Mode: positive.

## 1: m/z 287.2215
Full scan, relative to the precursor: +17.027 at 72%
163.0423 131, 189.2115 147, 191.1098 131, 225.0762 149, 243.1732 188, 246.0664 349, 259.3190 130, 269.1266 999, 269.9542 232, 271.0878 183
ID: Tentative composition C16H31O4+. Some main peaks are unassigned, so the spectrum may be mixed. Observed at 13.0 min. CE 35.

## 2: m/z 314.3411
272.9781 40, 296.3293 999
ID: Tentative composition C20H44NO+. Observed at 9.6 min. CE 35.

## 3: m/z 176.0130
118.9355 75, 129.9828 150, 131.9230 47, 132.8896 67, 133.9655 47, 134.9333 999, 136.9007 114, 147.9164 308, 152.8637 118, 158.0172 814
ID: Likely inorganic or metal-containing ion. Observed at 10.9 min. CE 35.

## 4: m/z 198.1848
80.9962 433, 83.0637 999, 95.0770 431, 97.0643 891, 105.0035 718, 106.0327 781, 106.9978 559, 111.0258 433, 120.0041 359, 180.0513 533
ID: Tentative composition C12H24NO+. Some main peaks are unassigned, so the spectrum may be mixed. Observed at 13.3 min. CE 35.

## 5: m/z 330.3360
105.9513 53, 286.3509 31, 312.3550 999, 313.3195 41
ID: Tentative composition C20H44NO2+. Some main peaks are unassigned, so the spectrum may be mixed. Observed at 11.1 min. CE 35.

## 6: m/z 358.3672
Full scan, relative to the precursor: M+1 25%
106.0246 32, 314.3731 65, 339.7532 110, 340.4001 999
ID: Tentative composition C22H48NO2+. Some main peaks are unassigned, so the spectrum may be mixed. Observed at 9.4 min. CE 35.

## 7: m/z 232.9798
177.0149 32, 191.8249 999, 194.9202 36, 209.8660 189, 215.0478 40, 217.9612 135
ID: Likely inorganic or metal-containing ion. Observed at 10.5 min. CE 35.

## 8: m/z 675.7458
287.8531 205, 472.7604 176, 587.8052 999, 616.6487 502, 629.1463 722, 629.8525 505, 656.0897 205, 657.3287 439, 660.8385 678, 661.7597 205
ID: Likely inorganic or metal-containing ion. Observed at 6.9 min. CE 35.

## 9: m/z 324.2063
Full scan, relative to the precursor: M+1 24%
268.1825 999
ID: Tentative composition C20H26N3O+. Observed at 11.8 min. CE 35.
Annotated peaks: 268.1825: C19H24O+•

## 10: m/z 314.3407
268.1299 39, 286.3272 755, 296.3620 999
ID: Tentative composition C20H44NO+. This scan alone may not settle the call. Some main peaks are unassigned, so the spectrum may be mixed. The spectrum may be mixed. Observed at 8.2 min. CE 35.

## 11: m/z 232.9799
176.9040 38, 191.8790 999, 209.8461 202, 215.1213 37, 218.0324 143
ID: Likely inorganic or metal-containing ion. Observed at 6.8 min. CE 35.

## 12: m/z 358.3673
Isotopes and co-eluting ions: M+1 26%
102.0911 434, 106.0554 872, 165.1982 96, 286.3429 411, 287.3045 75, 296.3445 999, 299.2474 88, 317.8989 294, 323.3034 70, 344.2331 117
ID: Tentative composition C22H48NO2+. Some main peaks are unassigned, so the spectrum may be mixed. Observed at 8.4 min. CE 35.

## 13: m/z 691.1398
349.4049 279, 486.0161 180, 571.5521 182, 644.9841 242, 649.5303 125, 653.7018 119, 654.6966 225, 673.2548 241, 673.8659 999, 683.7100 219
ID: Likely inorganic or metal-containing ion. Observed at 9.7 min. CE 35.

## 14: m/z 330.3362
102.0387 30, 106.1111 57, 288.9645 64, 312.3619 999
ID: Tentative composition C20H44NO2+. Some main peaks are unassigned, so the spectrum may be mixed. Observed at 9.9 min. CE 35.

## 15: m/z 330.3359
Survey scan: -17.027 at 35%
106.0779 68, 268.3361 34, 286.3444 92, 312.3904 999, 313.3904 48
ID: Tentative composition C20H44NO2+. Some main peaks are unassigned, so the spectrum may be mixed. Observed at 12.0 min. CE 35.

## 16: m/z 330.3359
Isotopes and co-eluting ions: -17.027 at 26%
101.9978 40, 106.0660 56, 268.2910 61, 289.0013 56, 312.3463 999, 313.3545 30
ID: Tentative composition C20H44NO2+. This scan alone may not settle the call. Some main peaks are unassigned, so the spectrum may be mixed. Observed at 9.1 min. CE 35.

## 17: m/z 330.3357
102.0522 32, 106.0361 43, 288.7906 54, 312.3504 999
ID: Tentative composition C20H44NO2+. Some main peaks are unassigned, so the spectrum may be mixed. Observed at 7.0 min. CE 35.

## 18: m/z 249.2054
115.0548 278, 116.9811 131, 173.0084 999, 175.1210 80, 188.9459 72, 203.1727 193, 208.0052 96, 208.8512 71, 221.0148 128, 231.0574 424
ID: Unknown. Observed at 12.6 min. CE 35.

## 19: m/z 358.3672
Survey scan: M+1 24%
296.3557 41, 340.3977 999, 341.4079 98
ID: Tentative composition C22H48NO2+. Some main peaks are unassigned, so the spectrum may be mixed. Observed at 10.9 min. CE 35.

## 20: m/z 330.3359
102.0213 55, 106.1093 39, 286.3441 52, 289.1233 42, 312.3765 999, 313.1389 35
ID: The ion is C20H44NO2+. This scan alone may not settle the call. Some main peaks are unassigned, so the spectrum may be mixed. Observed at 11.6 min. CE 35.

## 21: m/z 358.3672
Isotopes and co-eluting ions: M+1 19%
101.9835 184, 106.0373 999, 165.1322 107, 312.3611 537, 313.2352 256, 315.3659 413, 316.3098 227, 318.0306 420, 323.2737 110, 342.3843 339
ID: Tentative composition C22H48NO2+. Some main peaks are unassigned, so the spectrum may be mixed. Observed at 10.5 min. CE 35.

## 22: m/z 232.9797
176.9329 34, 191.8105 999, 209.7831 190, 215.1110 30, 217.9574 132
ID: Likely inorganic or metal-containing ion. Observed at 11.4 min. CE 35.

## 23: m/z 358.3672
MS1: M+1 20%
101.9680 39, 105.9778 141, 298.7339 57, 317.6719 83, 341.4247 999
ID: Tentative composition C22H48NO2+. Some main peaks are unassigned, so the spectrum may be mixed. Observed at 7.0 min. CE 35.

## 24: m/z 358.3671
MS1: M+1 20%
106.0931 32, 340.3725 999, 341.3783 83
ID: Tentative composition C22H48NO2+. Some main peaks are unassigned, so the spectrum may be mixed. Observed at 12.3 min. CE 35.

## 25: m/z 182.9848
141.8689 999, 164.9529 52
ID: Likely inorganic or metal-containing ion. Observed at 10.9 min. CE 35.

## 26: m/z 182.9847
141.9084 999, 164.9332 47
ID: Likely inorganic or metal-containing ion. Observed at 13.0 min. CE 35.

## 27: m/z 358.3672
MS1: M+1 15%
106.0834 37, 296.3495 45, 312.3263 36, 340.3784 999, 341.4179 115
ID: Tentative composition C22H48NO2+. Some main peaks are unassigned, so the spectrum may be mixed. Observed at 11.4 min. CE 35.

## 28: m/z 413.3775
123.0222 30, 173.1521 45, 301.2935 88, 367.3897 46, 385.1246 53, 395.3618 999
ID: Tentative composition C29H49O+. Observed at 8.5 min. CE 35.

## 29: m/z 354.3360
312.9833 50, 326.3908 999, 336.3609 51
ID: Tentative composition C22H44NO2+. Some main peaks are unassigned, so the spectrum may be mixed. Observed at 12.6 min. CE 35.

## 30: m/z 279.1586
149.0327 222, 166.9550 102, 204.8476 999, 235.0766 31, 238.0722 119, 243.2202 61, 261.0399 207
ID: Tentative composition C16H23O4+. This scan alone may not settle the call. Some main peaks are unassigned, so the spectrum may be mixed. Observed at 6.3 min. CE 35.

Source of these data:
Mass spectrometer: LTQ-FT (Thermo Fisher Scientific)
Sample metadata: blank injection
Project: LC-MS analysis of parsley
